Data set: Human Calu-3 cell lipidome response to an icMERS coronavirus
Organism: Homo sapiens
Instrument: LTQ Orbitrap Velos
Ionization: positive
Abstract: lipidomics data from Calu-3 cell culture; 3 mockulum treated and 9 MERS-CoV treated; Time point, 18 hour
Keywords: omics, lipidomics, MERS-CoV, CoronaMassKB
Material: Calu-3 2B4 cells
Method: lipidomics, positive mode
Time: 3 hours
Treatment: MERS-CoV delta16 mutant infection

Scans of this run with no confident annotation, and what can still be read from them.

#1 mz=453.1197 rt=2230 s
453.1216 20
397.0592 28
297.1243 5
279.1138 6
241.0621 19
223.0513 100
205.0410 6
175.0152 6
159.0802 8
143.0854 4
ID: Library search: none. Ranked ion formulas (unconfirmed): C21H27O7P2+ 0.32. Precursor loses C4H8 to 397.0592.

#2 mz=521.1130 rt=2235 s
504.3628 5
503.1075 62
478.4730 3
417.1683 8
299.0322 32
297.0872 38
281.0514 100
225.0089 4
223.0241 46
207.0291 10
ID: Reads as siloxane background ion. A better scan would help confirm this.

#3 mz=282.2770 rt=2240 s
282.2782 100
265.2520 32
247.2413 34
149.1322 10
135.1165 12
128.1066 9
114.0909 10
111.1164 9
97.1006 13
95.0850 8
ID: A weak lead: FA 18:1 amide, C18H35NO, [M+H]+.
Annotated peaks: m/z 282.2782 C18H36NO+ (precursor) | m/z 265.2520 C18H33O+ loss of NH3 | m/z 247.2413 C18H31+ loss of H2O + NH3 | m/z 149.1322 C11H17+ | m/z 135.1165 C10H15+ | m/z 128.1066 C7H14NO+ | m/z 114.0909 C6H12NO+ | m/z 111.1164 C8H15+ | m/z 97.1006 C7H13+ | m/z 95.0850 C7H11+

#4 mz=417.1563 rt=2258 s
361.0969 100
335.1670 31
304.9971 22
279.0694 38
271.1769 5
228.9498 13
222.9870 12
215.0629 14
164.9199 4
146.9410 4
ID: Tentative composition C19H31O6P2+. A better scan would help confirm this.

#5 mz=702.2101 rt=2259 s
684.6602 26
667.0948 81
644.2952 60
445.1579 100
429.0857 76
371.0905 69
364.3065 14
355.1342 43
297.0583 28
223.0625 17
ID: Reads as siloxane background ion. A better scan would help confirm this.

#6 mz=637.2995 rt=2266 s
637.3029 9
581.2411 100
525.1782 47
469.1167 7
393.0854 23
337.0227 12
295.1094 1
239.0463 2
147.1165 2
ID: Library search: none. Ranked ion formulas (unconfirmed): C27H50NaO15+ 0.67. If right, neutral C27H50O15, [M+Na]+. Under C27H50NaO15+: assigned ions: 581.2411 C23H42NaO15+, 525.1782 C19H34NaO15+, 469.1167 C15H26NaO15+, 393.0854 C11H21O15+, 337.0227 C7H13O15+. Precursor loses C4H8 to 581.2411.

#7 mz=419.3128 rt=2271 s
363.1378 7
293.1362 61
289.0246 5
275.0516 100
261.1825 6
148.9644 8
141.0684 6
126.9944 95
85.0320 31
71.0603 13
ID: Composition C26H43O4+; not identified further. A better scan would help confirm this. Much of the strong signal is not assigned to this ion.

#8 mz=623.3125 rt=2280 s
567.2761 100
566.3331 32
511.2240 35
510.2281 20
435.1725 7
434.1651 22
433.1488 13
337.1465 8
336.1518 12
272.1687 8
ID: Tentative composition C33H51O7P2+. What was isolated is the M+2 isotope of that ion.

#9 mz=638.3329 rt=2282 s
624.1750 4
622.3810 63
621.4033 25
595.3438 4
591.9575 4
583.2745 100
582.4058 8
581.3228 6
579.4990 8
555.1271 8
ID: Tentative composition C33H54NO7P2+. This ion alone may not settle the call. Much of the strong signal is not assigned to this ion.

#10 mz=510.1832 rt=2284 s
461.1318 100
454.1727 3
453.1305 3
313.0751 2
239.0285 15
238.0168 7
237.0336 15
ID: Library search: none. Ranked ion formulas (unconfirmed): C22H34NNaO9P+ 0.13.

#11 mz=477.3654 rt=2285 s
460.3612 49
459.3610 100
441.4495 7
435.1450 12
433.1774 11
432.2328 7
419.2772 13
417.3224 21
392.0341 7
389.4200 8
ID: Tentative composition C28H49N2O4+. A better scan would help confirm this.

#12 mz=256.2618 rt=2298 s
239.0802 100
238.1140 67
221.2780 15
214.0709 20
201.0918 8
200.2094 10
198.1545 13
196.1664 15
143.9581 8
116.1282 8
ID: Tentative composition C16H34NO+. Much of the strong signal is not assigned to this ion.

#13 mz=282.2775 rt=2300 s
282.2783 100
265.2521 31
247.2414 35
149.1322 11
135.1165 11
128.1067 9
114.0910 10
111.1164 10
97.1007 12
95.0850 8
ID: A weak lead: FA 18:1 amide, C18H35NO, [M+H]+.
Annotated peaks: m/z 282.2783 C18H36NO+ (precursor) | m/z 265.2521 C18H33O+ loss of NH3 | m/z 247.2414 C18H31+ loss of H2O + NH3 | m/z 149.1322 C11H17+ | m/z 135.1165 C10H15+ | m/z 128.1067 C7H14NO+ | m/z 114.0910 C6H12NO+ | m/z 111.1164 C8H15+ | m/z 97.1007 C7H13+ | m/z 95.0850 C7H11+

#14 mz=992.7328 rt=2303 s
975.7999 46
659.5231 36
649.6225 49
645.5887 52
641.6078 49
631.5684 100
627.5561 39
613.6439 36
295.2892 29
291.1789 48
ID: Tentative composition C57H102NO12+. A better scan would help confirm this.
Annotated peaks: m/z 659.5231 C41H71O6+ | m/z 641.6078 C40H81O5+ | m/z 631.5684 C44H73NO+• | m/z 627.5561 C38H75O6+ | m/z 291.1789 C14H27O6+

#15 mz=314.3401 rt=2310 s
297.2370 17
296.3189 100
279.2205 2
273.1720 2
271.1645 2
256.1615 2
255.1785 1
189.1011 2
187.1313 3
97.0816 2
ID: Tentative composition C20H44NO+. A better scan would help confirm this.

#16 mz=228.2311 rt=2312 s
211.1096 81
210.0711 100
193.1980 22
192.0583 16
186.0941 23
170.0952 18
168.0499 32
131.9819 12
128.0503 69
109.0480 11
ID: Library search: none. No confident formula.

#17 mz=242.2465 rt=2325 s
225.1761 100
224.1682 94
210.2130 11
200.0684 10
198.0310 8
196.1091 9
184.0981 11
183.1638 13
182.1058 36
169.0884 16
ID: Tentative composition C15H32NO+. A better scan would help confirm this. Much of the strong signal is not assigned to this ion.

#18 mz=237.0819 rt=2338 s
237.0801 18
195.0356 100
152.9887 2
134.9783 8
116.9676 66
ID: Reads as calcium adduct ion (CaC8H21O3S+).

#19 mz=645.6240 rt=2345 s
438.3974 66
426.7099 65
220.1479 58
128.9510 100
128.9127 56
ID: Reads as inorganic or metal-containing ion.

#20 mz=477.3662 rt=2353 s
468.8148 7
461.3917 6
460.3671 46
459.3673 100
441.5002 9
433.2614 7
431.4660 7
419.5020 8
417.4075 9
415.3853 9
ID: Tentative composition C28H49N2O4+. A better scan would help confirm this.

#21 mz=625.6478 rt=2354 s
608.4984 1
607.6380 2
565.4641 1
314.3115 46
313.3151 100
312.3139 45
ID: Tentative composition C40H83N2O2+. What was isolated is the M+2 isotope of that ion.

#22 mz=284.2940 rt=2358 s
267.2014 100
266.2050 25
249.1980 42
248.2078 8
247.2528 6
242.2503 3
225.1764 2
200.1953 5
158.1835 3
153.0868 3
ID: Tentative composition C18H38NO+. A better scan would help confirm this. Much of the strong signal is not assigned to this ion.

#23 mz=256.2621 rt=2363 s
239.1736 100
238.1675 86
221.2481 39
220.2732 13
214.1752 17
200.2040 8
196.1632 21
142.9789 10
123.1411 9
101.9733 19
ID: Tentative composition C16H34NO+. A better scan would help confirm this. Much of the strong signal is not assigned to this ion.

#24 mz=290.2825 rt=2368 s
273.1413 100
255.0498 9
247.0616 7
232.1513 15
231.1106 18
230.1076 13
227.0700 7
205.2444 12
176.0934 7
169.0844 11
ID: Tentative composition C20H36N+. Much of the strong signal is not assigned to this ion.

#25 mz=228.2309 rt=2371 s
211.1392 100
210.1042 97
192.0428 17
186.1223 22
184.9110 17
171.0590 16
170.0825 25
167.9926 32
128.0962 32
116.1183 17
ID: Tentative composition C14H30NO+. A better scan would help confirm this. Much of the strong signal is not assigned to this ion.

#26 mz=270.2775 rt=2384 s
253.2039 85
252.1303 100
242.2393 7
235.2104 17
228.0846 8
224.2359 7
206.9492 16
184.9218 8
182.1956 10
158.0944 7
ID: Tentative composition C17H36NO+. Much of the strong signal is not assigned to this ion.

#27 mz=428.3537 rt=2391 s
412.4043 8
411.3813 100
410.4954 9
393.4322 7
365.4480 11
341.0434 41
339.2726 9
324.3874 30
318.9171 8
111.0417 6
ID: Tentative composition C25H50NO2S+. A better scan would help confirm this. Much of the strong signal is not assigned to this ion.

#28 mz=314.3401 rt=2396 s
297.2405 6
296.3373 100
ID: Composition C20H44NO+; not identified further. A better scan would help confirm this.

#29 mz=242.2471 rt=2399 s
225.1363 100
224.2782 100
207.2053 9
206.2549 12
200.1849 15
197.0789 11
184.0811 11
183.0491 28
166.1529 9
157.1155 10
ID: Tentative composition C15H32NO+. A better scan would help confirm this. Much of the strong signal is not assigned to this ion.

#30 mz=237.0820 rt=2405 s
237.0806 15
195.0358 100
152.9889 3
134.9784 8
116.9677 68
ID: Reads as calcium adduct ion (CaC8H21O3S+).

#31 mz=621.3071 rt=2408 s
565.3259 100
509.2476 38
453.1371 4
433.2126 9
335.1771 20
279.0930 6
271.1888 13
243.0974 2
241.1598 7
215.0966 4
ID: Composition C33H51O7P2+; not identified further. A better scan would help confirm this.

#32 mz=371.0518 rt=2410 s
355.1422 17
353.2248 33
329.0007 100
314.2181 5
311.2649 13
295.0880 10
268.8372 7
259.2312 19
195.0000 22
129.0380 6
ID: Reads as metal adduct ion. A better scan would help confirm this.

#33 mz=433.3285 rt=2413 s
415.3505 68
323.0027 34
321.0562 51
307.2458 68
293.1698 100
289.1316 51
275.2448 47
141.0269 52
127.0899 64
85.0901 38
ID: Tentative composition C27H45O4+. A better scan would help confirm this. Much of the strong signal is not assigned to this ion.

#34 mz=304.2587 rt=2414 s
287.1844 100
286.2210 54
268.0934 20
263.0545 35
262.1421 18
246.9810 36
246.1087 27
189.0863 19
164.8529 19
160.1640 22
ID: Composition C18H35NNaO+; not identified further. This ion alone may not settle the call. Much of the strong signal is not assigned to this ion.
